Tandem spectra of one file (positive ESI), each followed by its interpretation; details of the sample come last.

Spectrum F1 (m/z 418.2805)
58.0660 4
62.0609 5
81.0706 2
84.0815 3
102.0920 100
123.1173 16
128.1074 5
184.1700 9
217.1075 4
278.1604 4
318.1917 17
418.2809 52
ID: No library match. Tentative formulas, best first: C21H40NO7+ (85% of fragment height). Assuming C21H40NO7+: fragment formulas: 318.1917 C15H28NO6+, 278.1604 C12H24NO6+, 184.1700 C11H22NO+, 128.1074 C7H14NO+, 123.1173 C9H15+, 102.0920 C5H12NO+, 62.0609 C2H8NO+. tR 0.8 min. Energy setting: 27.5.

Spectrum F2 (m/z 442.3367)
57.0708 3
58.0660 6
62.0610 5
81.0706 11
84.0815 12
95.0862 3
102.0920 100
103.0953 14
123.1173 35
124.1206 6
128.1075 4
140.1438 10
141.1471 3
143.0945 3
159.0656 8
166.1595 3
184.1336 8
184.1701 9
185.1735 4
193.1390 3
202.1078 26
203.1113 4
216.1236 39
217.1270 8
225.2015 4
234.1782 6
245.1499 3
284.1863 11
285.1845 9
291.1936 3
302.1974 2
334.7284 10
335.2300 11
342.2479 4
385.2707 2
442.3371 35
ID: C24H45N2O5+; most likely C24H44N2O5 as [M+H]+. No structure assigned. Class: Piperidines. What was isolated is the M+1 isotope of that ion. The spectrum may be mixed. tR 0.9 min. Energy setting: 27.5.

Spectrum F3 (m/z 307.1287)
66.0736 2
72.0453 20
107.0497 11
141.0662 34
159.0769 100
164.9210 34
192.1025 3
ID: Tentative composition C15H19N2O5+. Another ion of the same compound would help confirm this. tR 1.2 min. Energy setting: 27.5.
Assigned peaks: 159.0769 = C6H11N2O3+; 141.0662 = C6H9N2O2+; 107.0497 = C7H7O+; 72.0453 = C3H6NO+

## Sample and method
Organism or sample type: Homo sapiens
MS platform: Thermo Q Exactive Orbitrap
Preparation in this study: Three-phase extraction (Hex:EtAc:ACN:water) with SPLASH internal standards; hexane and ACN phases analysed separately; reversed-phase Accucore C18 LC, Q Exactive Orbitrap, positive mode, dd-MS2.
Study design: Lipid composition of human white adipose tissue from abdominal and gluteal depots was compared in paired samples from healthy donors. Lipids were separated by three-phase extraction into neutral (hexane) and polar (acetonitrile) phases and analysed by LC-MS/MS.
Extract: acetonitrile phase (polar lipids)
Material: adipose tissue
Clinical group: healthy
Sample metadata: extraction phase: ACN
Study: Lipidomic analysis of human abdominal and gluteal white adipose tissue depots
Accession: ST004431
